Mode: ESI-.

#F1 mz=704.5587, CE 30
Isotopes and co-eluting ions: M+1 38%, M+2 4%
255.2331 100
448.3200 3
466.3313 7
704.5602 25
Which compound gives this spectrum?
Likely formula C39H80NO7P ([M-H]-, ion C39H79NO7P-). (p = 0.98). tR 393 s.
Annotated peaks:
255.2331 C16H31O2-
466.3313 C23H49NO6P-
704.5602 C39H79NO7P- (precursor)

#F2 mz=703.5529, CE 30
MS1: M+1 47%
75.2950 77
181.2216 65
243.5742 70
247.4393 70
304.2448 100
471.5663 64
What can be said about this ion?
Best ion formula, uncertain: C43H75O7-. A better scan would help confirm this. Some main peaks are unassigned, so the spectrum may be mixed. tR 405 s.

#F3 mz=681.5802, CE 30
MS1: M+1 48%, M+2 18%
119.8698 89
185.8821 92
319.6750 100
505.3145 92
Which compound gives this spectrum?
Likely inorganic or metal-containing ion. (p = 0.65). tR 418 s.

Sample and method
Species: Homo sapiens
Mass spectrometer: Thermo Q Exactive HF hybrid Orbitrap
Treatment: fatty acid supplementation
Method: reversed phase C18, negative mode
Material: iPSC-derived cardiomyocytes
Mass range: lowmz
Genotype: HADHA mutant
Time: 12 days
Dataset: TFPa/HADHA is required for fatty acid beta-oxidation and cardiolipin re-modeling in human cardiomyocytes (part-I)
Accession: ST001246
